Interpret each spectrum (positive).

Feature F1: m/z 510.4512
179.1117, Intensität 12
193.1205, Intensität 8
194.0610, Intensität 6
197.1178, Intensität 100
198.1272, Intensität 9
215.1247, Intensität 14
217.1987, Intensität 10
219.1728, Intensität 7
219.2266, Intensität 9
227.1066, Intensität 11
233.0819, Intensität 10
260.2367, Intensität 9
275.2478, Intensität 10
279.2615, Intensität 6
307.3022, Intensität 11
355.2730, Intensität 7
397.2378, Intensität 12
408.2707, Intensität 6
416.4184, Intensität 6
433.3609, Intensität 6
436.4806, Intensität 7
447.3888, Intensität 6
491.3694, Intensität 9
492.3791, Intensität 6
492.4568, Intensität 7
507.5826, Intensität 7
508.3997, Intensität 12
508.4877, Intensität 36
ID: Tentative composition C31H60NO4+. Retention time: 600 s.

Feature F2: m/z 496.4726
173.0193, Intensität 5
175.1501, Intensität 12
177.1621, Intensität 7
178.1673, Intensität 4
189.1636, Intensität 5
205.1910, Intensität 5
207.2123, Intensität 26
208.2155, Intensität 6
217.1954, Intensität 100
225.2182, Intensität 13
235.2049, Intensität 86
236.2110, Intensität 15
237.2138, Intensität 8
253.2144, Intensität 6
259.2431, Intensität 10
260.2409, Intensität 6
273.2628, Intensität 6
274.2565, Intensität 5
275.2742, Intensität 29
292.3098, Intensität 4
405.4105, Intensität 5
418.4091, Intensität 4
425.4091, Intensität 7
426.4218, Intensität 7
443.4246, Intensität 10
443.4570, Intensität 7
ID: Ranked ion formulas (unconfirmed): C31H62NO3+ (40% of fragment height). The first would be C31H61NO3 as [M+H]+. Under C31H62NO3+: peaks explained: 443.4246 C31H55O+, 405.4105 C28H53O+, 235.2049 C16H27O+, 217.1954 C16H25+, 189.1636 C14H21+. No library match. Retention time: 601 s.

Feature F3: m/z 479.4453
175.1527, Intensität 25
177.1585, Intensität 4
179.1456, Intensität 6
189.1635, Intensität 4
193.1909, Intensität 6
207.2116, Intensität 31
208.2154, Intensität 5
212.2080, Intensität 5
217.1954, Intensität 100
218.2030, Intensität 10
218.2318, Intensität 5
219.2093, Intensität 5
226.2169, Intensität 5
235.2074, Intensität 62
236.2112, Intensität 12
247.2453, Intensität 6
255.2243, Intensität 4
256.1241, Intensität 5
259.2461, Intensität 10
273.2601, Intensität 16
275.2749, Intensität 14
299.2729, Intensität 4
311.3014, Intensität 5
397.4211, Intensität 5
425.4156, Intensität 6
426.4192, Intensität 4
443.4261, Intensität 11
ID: Tentative composition C31H59O3+. Another ion of the same compound would help confirm this. Retention time: 602 s.

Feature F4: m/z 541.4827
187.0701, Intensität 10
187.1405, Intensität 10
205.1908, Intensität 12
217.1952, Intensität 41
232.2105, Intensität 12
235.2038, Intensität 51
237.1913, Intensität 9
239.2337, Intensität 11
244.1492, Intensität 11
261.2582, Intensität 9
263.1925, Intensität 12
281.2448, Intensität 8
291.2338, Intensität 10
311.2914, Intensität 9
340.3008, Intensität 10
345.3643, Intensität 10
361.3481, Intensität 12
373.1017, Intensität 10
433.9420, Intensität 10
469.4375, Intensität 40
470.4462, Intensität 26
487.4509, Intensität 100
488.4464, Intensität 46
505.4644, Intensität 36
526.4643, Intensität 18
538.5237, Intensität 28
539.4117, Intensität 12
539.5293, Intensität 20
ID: Tentative composition C33H65O5+. This scan alone may not settle the call. Retention time: 605 s.

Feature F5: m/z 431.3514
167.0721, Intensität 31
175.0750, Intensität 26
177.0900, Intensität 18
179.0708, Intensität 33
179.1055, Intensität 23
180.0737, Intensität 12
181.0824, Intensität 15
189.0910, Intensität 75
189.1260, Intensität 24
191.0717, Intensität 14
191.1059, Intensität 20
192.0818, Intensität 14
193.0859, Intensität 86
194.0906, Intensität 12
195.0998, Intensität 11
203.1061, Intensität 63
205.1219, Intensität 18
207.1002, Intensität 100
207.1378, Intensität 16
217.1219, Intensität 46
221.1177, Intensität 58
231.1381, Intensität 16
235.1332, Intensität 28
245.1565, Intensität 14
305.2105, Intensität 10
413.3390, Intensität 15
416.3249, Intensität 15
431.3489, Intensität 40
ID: Ion formula C28H47O3+; adduct and structure open. Estimated probability 0.99. Retention time: 610 s.
Peak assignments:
  175.0750 = C11H11O2+
  177.0900 = C11H13O2+
  179.0708 = C10H11O3+
  179.1055 = C11H15O2+
  189.0910 = C12H13O2+
  191.1059 = C12H15O2+
  193.0859 = C11H13O3+
  203.1061 = C13H15O2+
  205.1219 = C13H17O2+
  207.1378 = C13H19O2+
  217.1219 = C14H17O2+
  221.1177 = C13H17O3+
  231.1381 = C15H19O2+
  235.1332 = C14H19O3+
  305.2105 = C19H29O3+
  413.3390 = C28H45O2+ (H2O lost)
  431.3489 = precursor

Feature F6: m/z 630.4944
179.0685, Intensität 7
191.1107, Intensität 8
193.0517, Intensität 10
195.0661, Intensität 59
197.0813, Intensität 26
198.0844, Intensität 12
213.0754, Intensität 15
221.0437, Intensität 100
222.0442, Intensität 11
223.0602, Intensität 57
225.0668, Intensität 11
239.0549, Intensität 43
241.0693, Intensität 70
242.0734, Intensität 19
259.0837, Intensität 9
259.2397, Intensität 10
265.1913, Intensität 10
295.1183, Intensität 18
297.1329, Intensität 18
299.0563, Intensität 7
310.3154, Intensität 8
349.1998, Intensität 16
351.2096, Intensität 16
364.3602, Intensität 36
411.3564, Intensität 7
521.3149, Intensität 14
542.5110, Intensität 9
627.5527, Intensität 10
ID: Tentative composition C35H68NO8+. This scan alone may not settle the call. Estimated probability 0.85. Retention time: 612 s.
Peak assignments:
  197.0813 = C10H13O4+
  213.0754 = C10H13O5+
  221.0437 = C11H9O5+
  223.0602 = C11H11O5+
  239.0549 = C11H11O6+
  241.0693 = C11H13O6+
  295.1183 = C15H19O6+
  297.1329 = C15H21O6+

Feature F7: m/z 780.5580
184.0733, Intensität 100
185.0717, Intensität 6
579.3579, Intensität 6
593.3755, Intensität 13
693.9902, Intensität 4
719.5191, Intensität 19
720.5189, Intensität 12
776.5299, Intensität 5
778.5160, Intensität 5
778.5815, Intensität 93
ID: Tentative composition C44H79NO8P+. Retention time: 615 s.

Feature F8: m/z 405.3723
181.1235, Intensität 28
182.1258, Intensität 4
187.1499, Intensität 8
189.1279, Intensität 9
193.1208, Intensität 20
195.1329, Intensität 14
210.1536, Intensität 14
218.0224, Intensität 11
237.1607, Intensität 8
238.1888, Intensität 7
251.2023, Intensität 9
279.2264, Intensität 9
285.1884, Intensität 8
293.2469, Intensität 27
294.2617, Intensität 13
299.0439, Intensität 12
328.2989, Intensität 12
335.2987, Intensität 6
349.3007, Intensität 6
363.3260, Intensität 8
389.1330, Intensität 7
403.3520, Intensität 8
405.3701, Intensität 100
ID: Tentative composition C27H49O2+. This scan alone may not settle the call. Retention time: 617 s.

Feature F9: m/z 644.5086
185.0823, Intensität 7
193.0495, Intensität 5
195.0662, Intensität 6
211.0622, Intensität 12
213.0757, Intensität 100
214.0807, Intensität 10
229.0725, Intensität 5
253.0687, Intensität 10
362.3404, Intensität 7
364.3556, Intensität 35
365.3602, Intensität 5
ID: A weak lead: HexCer 30:1;O2, C36H69NO8, [M+H]+. Estimated probability 0.67. Retention time: 619 s.
Peak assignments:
  193.0495 = C10H9O4+
  213.0757 = C10H13O5+
  362.3404 = C24H44NO+
  364.3556 = C24H46NO+

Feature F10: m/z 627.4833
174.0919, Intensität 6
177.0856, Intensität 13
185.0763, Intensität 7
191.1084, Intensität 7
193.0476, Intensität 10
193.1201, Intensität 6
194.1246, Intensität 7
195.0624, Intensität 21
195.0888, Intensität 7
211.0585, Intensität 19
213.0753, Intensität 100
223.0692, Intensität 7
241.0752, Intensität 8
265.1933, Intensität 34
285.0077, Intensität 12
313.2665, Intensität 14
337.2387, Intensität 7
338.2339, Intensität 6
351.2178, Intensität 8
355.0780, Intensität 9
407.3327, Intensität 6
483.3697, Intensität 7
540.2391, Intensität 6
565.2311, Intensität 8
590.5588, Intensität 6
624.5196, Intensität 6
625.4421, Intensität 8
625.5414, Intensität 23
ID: Tentative composition C36H67O8+. Another ion of the same compound would help confirm this. Retention time: 621 s.

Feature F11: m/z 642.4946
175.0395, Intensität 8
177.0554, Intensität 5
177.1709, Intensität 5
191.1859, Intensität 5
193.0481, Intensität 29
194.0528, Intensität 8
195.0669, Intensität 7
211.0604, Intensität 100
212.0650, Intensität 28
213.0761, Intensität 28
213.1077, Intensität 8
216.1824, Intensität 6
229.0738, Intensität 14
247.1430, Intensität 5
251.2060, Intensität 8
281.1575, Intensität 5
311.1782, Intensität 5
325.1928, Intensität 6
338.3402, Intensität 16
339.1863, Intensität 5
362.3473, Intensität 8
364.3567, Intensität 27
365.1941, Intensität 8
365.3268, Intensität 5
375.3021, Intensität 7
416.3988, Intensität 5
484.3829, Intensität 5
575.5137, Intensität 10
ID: Tentative composition C36H68NO8+. Another ion of the same compound would help confirm this. Estimated probability 0.68. Retention time: 627 s.
Peak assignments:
  175.0395 = C10H7O3+
  177.0554 = C10H9O3+
  211.0604 = C10H11O5+
  213.0761 = C10H13O5+
  229.0738 = C13H11NO3+•
  311.1782 = C24H23+
  338.3402 = C22H44NO+
  364.3567 = C24H46NO+

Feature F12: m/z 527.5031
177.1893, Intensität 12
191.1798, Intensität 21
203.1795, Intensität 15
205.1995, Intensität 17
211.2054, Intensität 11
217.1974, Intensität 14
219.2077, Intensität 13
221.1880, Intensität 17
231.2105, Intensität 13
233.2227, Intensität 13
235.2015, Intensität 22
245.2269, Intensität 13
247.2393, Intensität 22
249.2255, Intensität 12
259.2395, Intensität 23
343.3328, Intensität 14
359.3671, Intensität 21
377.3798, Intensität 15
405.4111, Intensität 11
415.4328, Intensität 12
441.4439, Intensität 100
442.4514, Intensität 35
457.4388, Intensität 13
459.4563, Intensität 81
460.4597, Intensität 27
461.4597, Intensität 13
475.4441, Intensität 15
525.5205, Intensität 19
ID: Tentative composition C33H67O4+. Retention time: 627 s.

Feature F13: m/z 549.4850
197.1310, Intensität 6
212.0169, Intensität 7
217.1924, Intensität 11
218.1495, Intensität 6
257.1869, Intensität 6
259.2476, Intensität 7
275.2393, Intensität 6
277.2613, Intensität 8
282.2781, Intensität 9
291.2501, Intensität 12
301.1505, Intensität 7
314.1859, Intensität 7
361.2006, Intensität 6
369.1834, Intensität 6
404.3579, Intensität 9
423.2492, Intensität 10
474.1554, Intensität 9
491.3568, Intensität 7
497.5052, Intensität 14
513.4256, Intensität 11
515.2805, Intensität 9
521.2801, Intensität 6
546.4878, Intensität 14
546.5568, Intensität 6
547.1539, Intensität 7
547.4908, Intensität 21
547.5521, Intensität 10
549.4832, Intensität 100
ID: Tentative composition C33H66NaO4+. Another ion of the same compound would help confirm this. Retention time: 628 s.

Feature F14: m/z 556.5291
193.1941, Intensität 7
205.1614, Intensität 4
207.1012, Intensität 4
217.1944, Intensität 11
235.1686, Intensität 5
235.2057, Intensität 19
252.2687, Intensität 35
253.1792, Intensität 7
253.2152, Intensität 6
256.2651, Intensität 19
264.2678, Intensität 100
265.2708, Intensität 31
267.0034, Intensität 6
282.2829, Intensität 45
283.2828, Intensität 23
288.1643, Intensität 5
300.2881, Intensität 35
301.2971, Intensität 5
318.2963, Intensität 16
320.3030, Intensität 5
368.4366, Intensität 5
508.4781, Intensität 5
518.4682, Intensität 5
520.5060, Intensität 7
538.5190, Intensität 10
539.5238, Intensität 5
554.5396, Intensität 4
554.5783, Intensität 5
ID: A weak lead: Cer 34:0;O3, C34H69NO4, [M+H]+. Estimated probability 0.56. Retention time: 629 s.
Peak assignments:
  193.1941 = C14H25+
  217.1944 = C16H25+
  235.1686 = C15H23O2+
  235.2057 = C16H27O+
  252.2687 = C17H34N+
  253.1792 = C15H25O3+
  253.2152 = C16H29O2+
  264.2678 = C18H34N+
  300.2881 = C18H38NO2+
  520.5060 = C34H66NO2+ (2 H2O lost)
  538.5190 = C34H68NO3+ (H2O lost)

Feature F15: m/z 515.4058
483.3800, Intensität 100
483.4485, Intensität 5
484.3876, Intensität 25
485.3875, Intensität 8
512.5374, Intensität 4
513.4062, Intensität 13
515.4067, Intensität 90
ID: [M+Na]+ of C31H56O4; best candidate, uncertain: COC(C)(C)CCCC(C)(O)C1CCC2(C)C1C(O)CC1C3(C)CCC(O)C(C)(C)C3CCC12C. This scan alone may not settle the call. Estimated probability 0.61. Retention time: 632 s.
Peak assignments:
  483.3800 = C30H52NaO3+ (CH4O lost)
  484.3876 = C30H53NaO3+•
  515.4067 = precursor
Ranked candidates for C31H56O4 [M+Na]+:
  COC(C)(C)CCCC(C)(O)C1CCC2(C)C1C(O)CC1C3(C)CCC(O)C(C)(C)C3CCC12C (61%)
  something else (39%)

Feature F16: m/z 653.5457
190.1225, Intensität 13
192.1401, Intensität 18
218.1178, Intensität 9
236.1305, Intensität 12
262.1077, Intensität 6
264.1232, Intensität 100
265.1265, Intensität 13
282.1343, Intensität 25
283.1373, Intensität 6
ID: Tentative composition C38H73N2O6+. Another ion of the same compound would help confirm this. Estimated probability 0.72. Retention time: 632 s.
Peak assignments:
  190.1225 = C12H16NO+
  218.1178 = C13H16NO2+
  236.1305 = C16H16N2+•
  262.1077 = C14H16NO4+
  264.1232 = C14H18NO4+
  282.1343 = C14H20NO5+

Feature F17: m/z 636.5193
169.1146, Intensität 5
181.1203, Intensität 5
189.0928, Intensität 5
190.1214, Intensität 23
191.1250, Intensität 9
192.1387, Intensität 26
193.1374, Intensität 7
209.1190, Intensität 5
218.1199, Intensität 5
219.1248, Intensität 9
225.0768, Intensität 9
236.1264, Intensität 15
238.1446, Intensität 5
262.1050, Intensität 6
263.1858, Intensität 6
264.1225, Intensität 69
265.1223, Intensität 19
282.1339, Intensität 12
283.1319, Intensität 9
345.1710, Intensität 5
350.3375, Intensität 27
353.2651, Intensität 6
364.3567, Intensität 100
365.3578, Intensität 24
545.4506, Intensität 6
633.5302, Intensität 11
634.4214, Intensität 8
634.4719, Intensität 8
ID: Tentative composition C38H70NO6+. This scan alone may not settle the call. Estimated probability 0.76. Retention time: 633 s.
Peak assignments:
  192.1387 = C12H18NO+
  238.1446 = C13H20NO3+
  263.1858 = C13H27O5+
  264.1225 = C14H18NO4+
  265.1223 = C18H17O2+
  282.1339 = C14H20NO5+
  283.1319 = C18H19O3+
  364.3567 = C24H46NO+

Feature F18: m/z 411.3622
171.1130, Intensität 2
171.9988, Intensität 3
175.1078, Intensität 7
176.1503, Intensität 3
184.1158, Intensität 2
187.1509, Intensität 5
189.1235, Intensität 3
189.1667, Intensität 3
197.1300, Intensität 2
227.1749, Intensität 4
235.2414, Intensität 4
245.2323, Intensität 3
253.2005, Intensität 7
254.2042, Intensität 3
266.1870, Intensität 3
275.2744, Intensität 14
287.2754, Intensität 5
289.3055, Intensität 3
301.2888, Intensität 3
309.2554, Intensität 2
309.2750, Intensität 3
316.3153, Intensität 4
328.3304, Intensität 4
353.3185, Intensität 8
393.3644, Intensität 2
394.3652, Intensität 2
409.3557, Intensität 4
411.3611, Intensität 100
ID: Tentative composition C29H47O+. Retention time: 635 s.

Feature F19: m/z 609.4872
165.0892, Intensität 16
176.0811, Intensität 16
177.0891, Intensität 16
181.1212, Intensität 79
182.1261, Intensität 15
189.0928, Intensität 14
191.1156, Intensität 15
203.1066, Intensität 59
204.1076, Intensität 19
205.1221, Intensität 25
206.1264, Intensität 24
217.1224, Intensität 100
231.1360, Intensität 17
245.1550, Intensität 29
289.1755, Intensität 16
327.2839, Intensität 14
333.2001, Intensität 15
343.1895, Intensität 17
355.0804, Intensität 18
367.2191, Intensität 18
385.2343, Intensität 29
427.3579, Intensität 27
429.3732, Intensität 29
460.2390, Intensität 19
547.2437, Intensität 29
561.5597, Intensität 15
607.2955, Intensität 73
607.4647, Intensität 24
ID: Tentative composition C40H65O4+. Retention time: 635 s.

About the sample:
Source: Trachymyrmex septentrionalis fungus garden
MS platform: maXis
Sample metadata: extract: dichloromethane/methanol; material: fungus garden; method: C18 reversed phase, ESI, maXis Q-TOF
Title: NSF T septentrionalis Fungus Gardens Extracts 01
